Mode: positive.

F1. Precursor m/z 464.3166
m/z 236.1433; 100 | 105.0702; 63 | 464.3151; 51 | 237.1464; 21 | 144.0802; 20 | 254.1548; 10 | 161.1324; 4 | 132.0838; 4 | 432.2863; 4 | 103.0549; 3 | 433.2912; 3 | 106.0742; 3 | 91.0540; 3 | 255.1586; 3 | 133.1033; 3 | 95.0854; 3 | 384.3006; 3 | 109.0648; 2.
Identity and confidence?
Fragments with one fitting formula: 144.0802 C10H10N+, 105.0702 C8H9+. RT = 578 s

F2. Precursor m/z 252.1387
m/z 105.0701; 100 = C8H9+ | 252.1386; 92 | 132.0804; 28 = C9H10N+ | 224.1422; 22 = C16H18N+ | 106.0726; 12 | 172.0975; 11 | 103.0560; 10 | 225.1430; 9 | 148.0746; 8 = C9H10NO+ | 194.0960; 8 = C14H12N+ | 196.1099; 7 | 250.1352; 6 | 104.0555; 5 | 73.0852; 5 | 130.0677; 5 | 232.1390; 5 | 170.9121; 5 | 117.0561; 5.
Annotation?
C17H18NO+; most likely C17H17NO as [M+H]+. No structure assigned. RT = 238 s

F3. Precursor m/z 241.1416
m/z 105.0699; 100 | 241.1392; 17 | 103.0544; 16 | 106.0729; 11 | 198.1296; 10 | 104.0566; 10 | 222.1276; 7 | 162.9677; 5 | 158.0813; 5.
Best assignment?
Ion formula C16H18NO+; adduct and structure open. What was isolated is the M+1 isotope of that ion. RT = 317 s

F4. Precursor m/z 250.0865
m/z 139.0392; 100 | 121.0283; 96 = C7H5O2+ | 232.0750; 49 = C16H10NO+ | 204.0778; 20 | 203.0730; 17 = C15H9N+• | 178.0779; 12 = C14H10+• | 140.0417; 12 | 177.0686; 12 = C14H9+ | 205.0835; 9 | 250.0867; 8 = precursor | 176.0607; 7 | 206.0971; 7 = C15H12N+ | 122.0304; 5 | 157.0306; 5 | 233.0764; 5.
What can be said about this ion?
Ion formula C16H12NO2+; adduct and structure open. This scan alone may not settle the call. RT = 486 s

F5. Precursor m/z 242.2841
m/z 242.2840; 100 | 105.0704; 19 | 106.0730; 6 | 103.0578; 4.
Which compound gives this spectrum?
Ion formula C16H36N+; adduct and structure open. RT = 321 s

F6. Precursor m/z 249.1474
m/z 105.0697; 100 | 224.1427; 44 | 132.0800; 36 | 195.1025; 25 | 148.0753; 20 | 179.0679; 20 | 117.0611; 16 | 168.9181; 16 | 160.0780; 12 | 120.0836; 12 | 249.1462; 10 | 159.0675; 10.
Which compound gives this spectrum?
Ion formula C15H21O3+; adduct and structure open. This scan alone may not settle the call. RT = 240 s

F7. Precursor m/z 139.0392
m/z 121.0286; 100 = C7H5O2+ | 122.0312; 22 | 139.0397; 21 = precursor | 93.0342; 8 = C6H5O+ | 123.0380; 6.
What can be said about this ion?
C7H7O3+; most likely C7H6O3 as [M+H]+. No structure assigned. RT = 485 s.
Candidates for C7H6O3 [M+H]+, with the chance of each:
  Salicylic acid, O=C(O)c1ccccc1O, p=11%
  2-pyran-4-ylideneacetic acid, O=C(O)C=C1C=COC=C1, p=4%
  4-Hydroxybenzoic acid, O=C(O)c1ccc(O)cc1, p=4%
  3-(furan-2-yl)prop-2-enoic acid, O=C(O)C=Cc1ccco1, p=4%
  something else, p=77%

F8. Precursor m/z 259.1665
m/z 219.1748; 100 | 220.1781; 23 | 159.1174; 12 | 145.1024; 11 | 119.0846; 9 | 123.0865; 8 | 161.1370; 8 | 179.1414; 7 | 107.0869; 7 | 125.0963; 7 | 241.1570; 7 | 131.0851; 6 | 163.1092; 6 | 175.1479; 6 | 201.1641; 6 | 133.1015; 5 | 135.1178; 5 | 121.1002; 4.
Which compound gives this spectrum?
Fragments with one fitting formula: 133.1015 C10H13+. RT = 362 s

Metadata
Source: Cyanobacteria
Mass spectrometer: maXis
Project: Cyanobacteria Plate 32 33 34
Repository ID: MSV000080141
